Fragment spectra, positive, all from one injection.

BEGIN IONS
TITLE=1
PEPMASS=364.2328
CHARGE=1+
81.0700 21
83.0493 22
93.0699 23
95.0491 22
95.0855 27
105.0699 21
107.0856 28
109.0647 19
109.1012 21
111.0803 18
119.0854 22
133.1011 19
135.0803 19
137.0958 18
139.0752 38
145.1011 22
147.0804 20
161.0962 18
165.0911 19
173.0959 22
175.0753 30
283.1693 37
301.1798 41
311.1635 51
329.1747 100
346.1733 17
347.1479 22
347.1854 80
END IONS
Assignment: Low-mass fragments fit 137.0958 C9H13O+, 119.0854 C9H11+, 111.0803 C7H11O+, 109.1012 C8H13+, 109.0647 C7H9O+, 107.0856 C8H11+, 105.0699 C8H9+, 95.0855 C7H11+, 95.0491 C6H7O+, 93.0699 C7H9+, 83.0493 C5H7O+, 81.0700 C6H9+. tR 443 s.

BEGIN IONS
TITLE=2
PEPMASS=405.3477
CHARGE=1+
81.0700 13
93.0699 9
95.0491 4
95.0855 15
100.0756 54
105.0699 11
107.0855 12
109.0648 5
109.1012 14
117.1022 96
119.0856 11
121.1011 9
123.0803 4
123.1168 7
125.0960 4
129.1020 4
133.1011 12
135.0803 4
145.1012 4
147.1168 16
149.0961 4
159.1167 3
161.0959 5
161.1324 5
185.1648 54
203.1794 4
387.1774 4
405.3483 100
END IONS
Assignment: Best ion formula, uncertain: C25H45N2O2+. tR 448 s.
Assigned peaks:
- 405.3483 precursor
- 185.1648 C10H21N2O+
- 161.1324 C12H17+
- 161.0959 C11H13O+
- 147.1168 C11H15+
- 129.1020 C6H13N2O+
- 123.1168 C9H15+
- 119.0856 C9H11+
- 117.1022 C5H13N2O+
- 109.1012 C8H13+
- 109.0648 C7H9O+
- 107.0855 C8H11+
- 105.0699 C8H9+
- 100.0756 C5H10NO+
- 95.0855 C7H11+
- 95.0491 C6H7O+
- 93.0699 C7H9+
- 81.0700 C6H9+

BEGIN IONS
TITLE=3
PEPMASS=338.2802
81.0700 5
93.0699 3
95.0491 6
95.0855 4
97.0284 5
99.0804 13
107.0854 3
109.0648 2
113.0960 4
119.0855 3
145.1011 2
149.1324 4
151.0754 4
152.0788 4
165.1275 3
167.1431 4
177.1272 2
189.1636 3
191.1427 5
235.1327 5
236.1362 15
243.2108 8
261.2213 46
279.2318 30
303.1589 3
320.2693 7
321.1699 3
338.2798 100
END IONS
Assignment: Precursor loses H2O to 320.2693. Low-mass fragments fit 167.1431 C11H19O+, 165.1275 C11H17O+, 151.0754 C9H11O2+, 149.1324 C11H17+, 119.0855 C9H11+, 113.0960 C7H13O+, 109.0648 C7H9O+, 107.0854 C8H11+, 99.0804 C6H11O+, 97.0284 C5H5O2+, 95.0855 C7H11+, 95.0491 C6H7O+, 93.0699 C7H9+, 81.0700 C6H9+. tR 450 s.

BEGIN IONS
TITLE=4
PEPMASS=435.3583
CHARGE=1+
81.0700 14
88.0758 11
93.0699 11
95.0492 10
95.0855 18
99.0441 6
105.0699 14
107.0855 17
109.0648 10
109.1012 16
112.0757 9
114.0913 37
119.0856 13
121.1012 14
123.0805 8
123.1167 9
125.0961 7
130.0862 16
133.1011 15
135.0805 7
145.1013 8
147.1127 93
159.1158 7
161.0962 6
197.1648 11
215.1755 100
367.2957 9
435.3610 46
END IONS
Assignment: Best ion formula, uncertain: C26H47N2O3+. tR 454 s.
Assigned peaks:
- 435.3610 precursor
- 367.2957 C21H39N2O3+ loss of C5H8
- 215.1755 C11H23N2O2+
- 197.1648 C11H21N2O+
- 161.0962 C11H13O+
- 159.1158 C12H15+
- 147.1127 C6H15N2O2+
- 130.0862 C6H12NO2+
- 125.0961 C8H13O+
- 123.1167 C9H15+
- 119.0856 C9H11+
- 114.0913 C6H12NO+
- 112.0757 C6H10NO+
- 109.1012 C8H13+
- 109.0648 C7H9O+
- 107.0855 C8H11+
- 105.0699 C8H9+
- 99.0441 C5H7O2+
- 95.0855 C7H11+
- 95.0492 C6H7O+
- 93.0699 C7H9+
- 88.0758 C4H10NO+
- 81.0700 C6H9+

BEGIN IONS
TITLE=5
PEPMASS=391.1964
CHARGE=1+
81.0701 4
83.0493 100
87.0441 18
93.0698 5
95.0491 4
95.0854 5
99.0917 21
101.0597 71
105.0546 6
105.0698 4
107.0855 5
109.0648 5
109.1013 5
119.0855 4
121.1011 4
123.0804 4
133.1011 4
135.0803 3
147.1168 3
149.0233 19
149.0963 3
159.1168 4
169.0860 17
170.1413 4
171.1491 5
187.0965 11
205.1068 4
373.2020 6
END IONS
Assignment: Best ion formula, uncertain: C18H31O9+. Another ion of the same compound would help confirm this. tR 455 s.
Assigned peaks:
- 205.1068 C9H17O5+
- 187.0965 C9H15O4+
- 169.0860 C9H13O3+
- 149.0233 C8H5O3+
- 119.0855 C9H11+
- 109.1013 C8H13+
- 109.0648 C7H9O+
- 107.0855 C8H11+
- 105.0698 C8H9+
- 105.0546 C4H9O3+
- 101.0597 C5H9O2+
- 95.0854 C7H11+
- 95.0491 C6H7O+
- 93.0698 C7H9+
- 87.0441 C4H7O2+
- 83.0493 C5H7O+

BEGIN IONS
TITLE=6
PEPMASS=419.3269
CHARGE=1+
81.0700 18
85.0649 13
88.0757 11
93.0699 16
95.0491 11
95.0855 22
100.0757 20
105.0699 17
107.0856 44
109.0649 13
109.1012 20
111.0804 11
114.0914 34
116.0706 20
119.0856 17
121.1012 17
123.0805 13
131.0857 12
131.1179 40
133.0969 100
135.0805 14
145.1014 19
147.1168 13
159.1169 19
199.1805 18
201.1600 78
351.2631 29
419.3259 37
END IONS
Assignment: Ion C25H43N2O3+, likely [M+H]+ of C25H42N2O3; structure open. tR 456 s.
Assigned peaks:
- 419.3259 precursor
- 351.2631 C20H35N2O3+ loss of C5H8
- 201.1600 C10H21N2O2+
- 199.1805 C11H23N2O+
- 159.1169 C12H15+
- 147.1168 C11H15+
- 131.1179 C6H15N2O+
- 131.0857 C10H11+
- 119.0856 C9H11+
- 116.0706 C5H10NO2+
- 114.0914 C6H12NO+
- 111.0804 C7H11O+
- 109.1012 C8H13+
- 109.0649 C7H9O+
- 107.0856 C8H11+
- 105.0699 C8H9+
- 100.0757 C5H10NO+
- 95.0855 C7H11+
- 95.0491 C6H7O+
- 93.0699 C7H9+
- 88.0757 C4H10NO+
- 85.0649 C5H9O+
- 81.0700 C6H9+

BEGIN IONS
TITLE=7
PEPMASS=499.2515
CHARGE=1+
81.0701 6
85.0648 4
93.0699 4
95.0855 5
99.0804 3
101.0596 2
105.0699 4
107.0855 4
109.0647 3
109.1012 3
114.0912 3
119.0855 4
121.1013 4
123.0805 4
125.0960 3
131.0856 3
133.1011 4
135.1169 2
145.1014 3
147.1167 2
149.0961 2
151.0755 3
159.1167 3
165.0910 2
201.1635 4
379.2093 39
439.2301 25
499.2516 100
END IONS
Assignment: Ion C23H40NaO10+, likely [M+Na]+ of C23H40O10; structure open. Another ion of the same compound would help confirm this. tR 460 s.
Assigned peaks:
- 499.2516 precursor
- 439.2301 C21H36NaO8+ loss of C2H4O2
- 379.2093 C19H32NaO6+
- 201.1635 C15H21+
- 165.0910 C10H13O2+
- 159.1167 C12H15+
- 151.0755 C9H11O2+
- 149.0961 C10H13O+
- 147.1167 C11H15+
- 135.1169 C10H15+
- 131.0856 C10H11+
- 125.0960 C8H13O+
- 119.0855 C9H11+
- 109.1012 C8H13+
- 109.0647 C7H9O+
- 107.0855 C8H11+
- 105.0699 C8H9+
- 101.0596 C5H9O2+
- 99.0804 C6H11O+
- 95.0855 C7H11+
- 93.0699 C7H9+
- 85.0648 C5H9O+
- 81.0701 C6H9+

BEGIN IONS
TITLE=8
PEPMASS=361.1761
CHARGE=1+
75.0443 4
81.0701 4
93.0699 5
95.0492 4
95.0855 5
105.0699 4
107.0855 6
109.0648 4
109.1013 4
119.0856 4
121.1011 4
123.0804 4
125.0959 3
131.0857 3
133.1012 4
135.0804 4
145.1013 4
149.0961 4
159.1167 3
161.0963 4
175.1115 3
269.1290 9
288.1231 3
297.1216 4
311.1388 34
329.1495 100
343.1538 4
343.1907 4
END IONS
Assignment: Ion C19H25N2O5+, likely [M+H]+ of C19H24N2O5; structure open. tR 462 s.
Assigned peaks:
- 329.1495 C18H21N2O4+ loss of CH4O
- 311.1388 C18H19N2O3+ loss of CH6O2
- 269.1290 C16H17N2O2+ loss of C3H8O3
- 119.0856 C9H11+
- 109.1013 C8H13+
- 109.0648 C7H9O+
- 107.0855 C8H11+
- 95.0855 C7H11+
- 93.0699 C7H9+
- 81.0701 C6H9+

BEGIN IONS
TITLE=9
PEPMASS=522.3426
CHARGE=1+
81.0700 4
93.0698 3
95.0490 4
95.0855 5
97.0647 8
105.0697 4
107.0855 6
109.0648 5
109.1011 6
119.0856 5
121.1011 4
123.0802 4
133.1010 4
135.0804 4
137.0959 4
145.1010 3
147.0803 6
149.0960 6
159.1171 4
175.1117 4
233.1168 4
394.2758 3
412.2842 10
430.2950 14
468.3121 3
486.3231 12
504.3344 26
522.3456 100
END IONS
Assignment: Low-mass fragments fit 159.1171 C12H15+, 149.0960 C10H13O+, 137.0959 C9H13O+, 119.0856 C9H11+, 109.1011 C8H13+, 109.0648 C7H9O+, 107.0855 C8H11+, 105.0697 C8H9+, 97.0647 C6H9O+, 95.0855 C7H11+, 95.0490 C6H7O+, 93.0698 C7H9+, 81.0700 C6H9+. tR 480 s.

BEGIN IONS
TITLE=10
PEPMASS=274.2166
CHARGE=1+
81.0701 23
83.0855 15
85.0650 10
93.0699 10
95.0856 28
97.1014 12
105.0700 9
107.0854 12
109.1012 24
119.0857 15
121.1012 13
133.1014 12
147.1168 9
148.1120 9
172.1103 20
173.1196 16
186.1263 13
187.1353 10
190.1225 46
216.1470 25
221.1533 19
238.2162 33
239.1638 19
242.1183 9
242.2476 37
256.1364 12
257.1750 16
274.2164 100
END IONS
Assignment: Best ion formula, uncertain: C18H28NO+. tR 488 s.
Assigned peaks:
- 274.2164 precursor
- 190.1225 C12H16NO+ loss of C6H12
- 187.1353 C13H17N+•
- 173.1196 C12H15N+•
- 148.1120 C10H14N+
- 147.1168 C11H15+
- 119.0857 C9H11+
- 109.1012 C8H13+
- 107.0854 C8H11+
- 105.0700 C8H9+
- 97.1014 C7H13+
- 95.0856 C7H11+
- 93.0699 C7H9+
- 85.0650 C5H9O+
- 83.0855 C6H11+
- 81.0701 C6H9+

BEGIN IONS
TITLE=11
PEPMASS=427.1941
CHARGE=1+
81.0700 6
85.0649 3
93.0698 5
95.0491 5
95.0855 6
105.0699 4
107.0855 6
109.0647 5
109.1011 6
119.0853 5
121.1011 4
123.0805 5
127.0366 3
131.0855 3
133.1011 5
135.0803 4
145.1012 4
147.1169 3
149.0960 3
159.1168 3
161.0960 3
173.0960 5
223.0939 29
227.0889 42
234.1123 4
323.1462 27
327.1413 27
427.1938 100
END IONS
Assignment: Best ion formula, uncertain: C19H32NaO9+. Another ion of the same compound would help confirm this. tR 493 s.
Assigned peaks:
- 427.1938 precursor
- 327.1413 C14H24NaO7+
- 323.1462 C15H24NaO6+
- 227.0889 C9H16NaO5+
- 223.0939 C10H16NaO4+
- 173.0960 C12H13O+
- 161.0960 C11H13O+
- 159.1168 C12H15+
- 149.0960 C10H13O+
- 147.1169 C11H15+
- 131.0855 C10H11+
- 127.0366 C4H8NaO3+
- 119.0853 C9H11+
- 109.1011 C8H13+
- 109.0647 C7H9O+
- 107.0855 C8H11+
- 105.0699 C8H9+
- 95.0855 C7H11+
- 95.0491 C6H7O+
- 93.0698 C7H9+
- 85.0649 C5H9O+
- 81.0700 C6H9+

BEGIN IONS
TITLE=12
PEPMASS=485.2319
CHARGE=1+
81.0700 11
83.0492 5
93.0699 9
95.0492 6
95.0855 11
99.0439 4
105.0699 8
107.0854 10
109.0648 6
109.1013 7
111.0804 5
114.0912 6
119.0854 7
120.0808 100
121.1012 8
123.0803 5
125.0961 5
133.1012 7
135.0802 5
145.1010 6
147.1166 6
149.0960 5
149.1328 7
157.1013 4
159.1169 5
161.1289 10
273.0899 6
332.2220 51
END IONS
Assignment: Ranked ion formulas (unconfirmed): C23H37N2O7S+, score 0.69. Assuming C23H37N2O7S+: assigned ions: 332.2220 C20H30NO3+, 273.0899 C11H17N2O4S+, 161.1289 C7H17N2O2+, 159.1169 C12H15+, 157.1013 C12H13+, 149.1328 C11H17+, 149.0960 C10H13O+, 147.1166 C11H15+, 125.0961 C8H13O+, 120.0808 C8H10N+, 119.0854 C9H11+, 114.0912 C6H12NO+, 111.0804 C7H11O+, 109.1013 C8H13+, 109.0648 C7H9O+, 107.0854 C8H11+, 105.0699 C8H9+, 99.0439 C5H7O2+, 95.0855 C7H11+, 95.0492 C6H7O+, 93.0699 C7H9+, 83.0492 C5H7O+, 81.0700 C6H9+. tR 493 s.

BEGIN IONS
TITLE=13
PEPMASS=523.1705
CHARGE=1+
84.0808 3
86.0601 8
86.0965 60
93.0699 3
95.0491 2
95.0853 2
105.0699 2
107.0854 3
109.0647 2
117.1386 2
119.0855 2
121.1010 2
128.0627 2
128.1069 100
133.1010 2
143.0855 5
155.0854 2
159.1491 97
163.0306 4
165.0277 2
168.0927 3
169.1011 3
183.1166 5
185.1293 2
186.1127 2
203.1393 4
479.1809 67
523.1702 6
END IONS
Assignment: Precursor loses CO2 to 479.1809. Low-mass fragments fit 159.1491 C8H19N2O+, 128.1069 C7H14NO+, 86.0965 C5H12N+, 86.0601 C4H8NO+. Ranked ion formulas (unconfirmed): C27H27N2O9+, score 0.14. tR 495 s.

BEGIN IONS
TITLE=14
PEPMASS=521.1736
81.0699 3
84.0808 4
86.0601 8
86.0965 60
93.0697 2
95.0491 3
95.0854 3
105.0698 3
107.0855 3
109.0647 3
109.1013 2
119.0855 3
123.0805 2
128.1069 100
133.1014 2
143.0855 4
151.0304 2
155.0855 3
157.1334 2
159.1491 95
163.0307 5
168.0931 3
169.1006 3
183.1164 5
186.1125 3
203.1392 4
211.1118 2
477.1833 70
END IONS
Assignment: Precursor loses CO2 to 477.1833. Low-mass fragments fit 159.1491 C8H19N2O+, 128.1069 C7H14NO+, 86.0965 C5H12N+, 86.0601 C4H8NO+. Ranked ion formulas (unconfirmed): C28H29N2O6S+, score 0.10. tR 496 s.

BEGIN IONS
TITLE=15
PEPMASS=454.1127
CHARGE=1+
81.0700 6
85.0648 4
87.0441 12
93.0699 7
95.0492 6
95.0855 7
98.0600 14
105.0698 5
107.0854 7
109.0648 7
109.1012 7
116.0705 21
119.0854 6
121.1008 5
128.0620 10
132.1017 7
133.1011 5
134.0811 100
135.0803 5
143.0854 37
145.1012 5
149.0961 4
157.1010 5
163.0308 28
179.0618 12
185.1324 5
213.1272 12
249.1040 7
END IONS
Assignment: Low-mass fragments fit 157.1010 C12H13+, 143.0854 C11H11+, 134.0811 C5H12NO3+, 132.1017 C6H14NO2+, 119.0854 C9H11+, 116.0705 C5H10NO2+, 109.1012 C8H13+, 109.0648 C7H9O+, 107.0854 C8H11+, 105.0698 C8H9+, 98.0600 C5H8NO+, 95.0855 C7H11+, 95.0492 C6H7O+, 93.0699 C7H9+, 87.0441 C4H7O2+, 81.0700 C6H9+. tR 505 s.

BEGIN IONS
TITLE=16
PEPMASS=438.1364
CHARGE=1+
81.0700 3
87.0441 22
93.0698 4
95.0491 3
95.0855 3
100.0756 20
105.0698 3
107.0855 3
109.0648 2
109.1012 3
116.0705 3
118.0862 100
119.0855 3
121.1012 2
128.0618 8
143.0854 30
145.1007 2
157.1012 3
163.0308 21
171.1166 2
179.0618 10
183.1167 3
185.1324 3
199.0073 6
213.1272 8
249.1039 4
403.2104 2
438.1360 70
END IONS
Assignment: Low-mass fragments fit 143.0854 C11H11+, 118.0862 C5H12NO2+, 100.0756 C5H10NO+, 87.0441 C4H7O2+. tR 505 s.

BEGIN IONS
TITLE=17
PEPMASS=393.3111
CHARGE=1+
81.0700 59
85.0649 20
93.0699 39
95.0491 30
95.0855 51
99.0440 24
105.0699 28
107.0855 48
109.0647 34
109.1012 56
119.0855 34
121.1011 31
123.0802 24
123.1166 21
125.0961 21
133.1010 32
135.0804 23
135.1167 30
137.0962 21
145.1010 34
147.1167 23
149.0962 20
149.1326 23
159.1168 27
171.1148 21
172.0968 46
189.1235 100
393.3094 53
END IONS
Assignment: Ranked ion formulas (unconfirmed): C23H41N2O3+, score 0.87. Top candidate: [M+H]+ of C23H40N2O3. Assuming C23H41N2O3+: peaks explained: 189.1235 C8H17N2O3+, 172.0968 C8H14NO3+, 159.1168 C12H15+, 149.1326 C11H17+, 149.0962 C10H13O+, 147.1167 C11H15+, 137.0962 C9H13O+, 135.1167 C10H15+, 125.0961 C8H13O+, 123.1166 C9H15+, 119.0855 C9H11+, 109.1012 C8H13+, 109.0647 C7H9O+, 107.0855 C8H11+, 105.0699 C8H9+, 99.0440 C5H7O2+, 95.0855 C7H11+, 95.0491 C6H7O+, 93.0699 C7H9+, 85.0649 C5H9O+, 81.0700 C6H9+. tR 506 s.

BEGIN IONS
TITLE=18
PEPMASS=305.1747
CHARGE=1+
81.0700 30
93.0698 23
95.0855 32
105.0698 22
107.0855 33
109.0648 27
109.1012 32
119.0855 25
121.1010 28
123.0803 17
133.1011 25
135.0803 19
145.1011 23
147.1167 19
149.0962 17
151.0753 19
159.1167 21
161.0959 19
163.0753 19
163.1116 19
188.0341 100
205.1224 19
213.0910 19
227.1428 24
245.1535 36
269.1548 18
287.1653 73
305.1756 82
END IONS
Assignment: Ion formula C18H25O4+; adduct and structure open. This scan alone may not settle the call. tR 508 s.
Assigned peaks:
- 305.1756 precursor
- 245.1535 C16H21O2+ loss of C2H4O2
- 227.1428 C16H19O+ loss of C2H6O3
- 205.1224 C13H17O2+
- 163.1116 C11H15O+
- 163.0753 C10H11O2+
- 161.0959 C11H13O+
- 159.1167 C12H15+
- 151.0753 C9H11O2+
- 149.0962 C10H13O+
- 147.1167 C11H15+
- 119.0855 C9H11+
- 109.1012 C8H13+
- 109.0648 C7H9O+
- 107.0855 C8H11+
- 105.0698 C8H9+
- 95.0855 C7H11+
- 93.0698 C7H9+
- 81.0700 C6H9+

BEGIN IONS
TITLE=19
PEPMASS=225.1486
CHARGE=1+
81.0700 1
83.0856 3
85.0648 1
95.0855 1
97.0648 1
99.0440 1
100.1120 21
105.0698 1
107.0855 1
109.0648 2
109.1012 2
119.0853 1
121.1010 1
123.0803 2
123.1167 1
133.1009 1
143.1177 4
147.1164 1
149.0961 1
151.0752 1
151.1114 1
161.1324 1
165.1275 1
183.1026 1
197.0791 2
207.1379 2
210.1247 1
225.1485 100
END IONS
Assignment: Ion C13H21O3+, likely [M+H]+ of C13H20O3; structure open. tR 510 s.

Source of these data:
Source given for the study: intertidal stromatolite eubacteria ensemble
Instrument: Q Exactive
Sample metadata: material: pool water (dissolved organic matter); site: S7; setting: stromatolite barrage pool; extract: methanol (100%); method: C18 reverse phase, positive ESI, Q Exactive
Data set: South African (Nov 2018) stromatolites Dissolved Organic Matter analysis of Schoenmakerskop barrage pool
